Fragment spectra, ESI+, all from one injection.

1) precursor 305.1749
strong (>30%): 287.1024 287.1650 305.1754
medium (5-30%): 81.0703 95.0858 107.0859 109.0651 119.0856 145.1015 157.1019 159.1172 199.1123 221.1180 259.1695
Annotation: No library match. Formula: undetermined. Fragments with one fitting formula: 159.1172 C12H15+, 157.1019 C12H13+, 107.0859 C8H11+. RT = 6.1 min

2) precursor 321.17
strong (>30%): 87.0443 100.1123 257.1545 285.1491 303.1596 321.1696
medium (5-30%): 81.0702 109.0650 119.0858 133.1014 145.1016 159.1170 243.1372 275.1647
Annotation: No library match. Formula: undetermined. Fragments with one fitting formula: 145.1016 C11H13+, 100.1123 C6H14N+, 87.0443 C4H7O2+. RT = 6.1 min

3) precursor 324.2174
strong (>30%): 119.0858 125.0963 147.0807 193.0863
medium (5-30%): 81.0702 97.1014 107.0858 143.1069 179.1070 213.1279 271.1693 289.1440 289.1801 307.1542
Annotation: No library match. Formula: undetermined. Fragments with one fitting formula: 143.1069 C8H15O2+, 125.0963 C8H13O+, 119.0858 C9H11+. RT = 6.2 min

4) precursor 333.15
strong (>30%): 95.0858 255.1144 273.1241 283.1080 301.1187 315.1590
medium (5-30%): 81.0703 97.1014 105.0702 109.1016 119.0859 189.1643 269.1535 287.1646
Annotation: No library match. Formula: undetermined. Fragments with one fitting formula: 119.0859 C9H11+, 95.0858 C7H11+, 81.0703 C6H9+. RT = 6.1 min

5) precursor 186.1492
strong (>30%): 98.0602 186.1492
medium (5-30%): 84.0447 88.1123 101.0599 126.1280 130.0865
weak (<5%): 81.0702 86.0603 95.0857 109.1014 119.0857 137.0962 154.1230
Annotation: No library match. Formula: undetermined. Fragments with one fitting formula: 130.0865 C6H12NO2+, 98.0602 C5H8NO+, 88.1123 C5H14N+. RT = 6.5 min

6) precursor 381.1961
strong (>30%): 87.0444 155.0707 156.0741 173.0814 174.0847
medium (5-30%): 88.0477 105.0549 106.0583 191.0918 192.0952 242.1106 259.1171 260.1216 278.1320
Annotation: Tentatively CC(O)CC(=O)OC(C)CC(=O)OC(C)CC(=O)OC(C)CC(=O)O (C16H26O9, [M+NH4]+). The selected precursor is its M+1 isotope peak. RT = 6.2 min

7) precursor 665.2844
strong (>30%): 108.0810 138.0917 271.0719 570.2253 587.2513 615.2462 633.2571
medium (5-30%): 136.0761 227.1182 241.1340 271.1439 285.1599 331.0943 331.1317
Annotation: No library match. Formula: undetermined. Fragments with one fitting formula: 138.0917 C8H12NO+, 136.0761 C8H10NO+, 108.0810 C7H10N+. Commonly read as 136.0761 (tyrosine immonium), though other structures fit. RT = 6.1 min

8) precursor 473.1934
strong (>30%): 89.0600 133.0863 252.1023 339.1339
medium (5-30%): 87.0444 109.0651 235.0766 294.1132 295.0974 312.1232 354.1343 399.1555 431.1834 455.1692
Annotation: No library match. Formula: undetermined. Fragments with one fitting formula: 133.0863 C6H13O3+, 89.0600 C4H9O2+, 87.0444 C4H7O2+. Commonly read as 133.0863 (polyethylene glycol unit), 89.0600 (polyethylene glycol unit), though other structures fit. RT = 6.1 min

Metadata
Source given for the study: environmental samples
Acquired on: Q Exactive
Study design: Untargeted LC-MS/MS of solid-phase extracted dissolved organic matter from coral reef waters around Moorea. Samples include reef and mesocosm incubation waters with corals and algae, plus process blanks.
Setting: coral reef, Moorea
Material: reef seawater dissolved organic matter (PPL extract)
Extract: solid-phase extraction (PPL)
Data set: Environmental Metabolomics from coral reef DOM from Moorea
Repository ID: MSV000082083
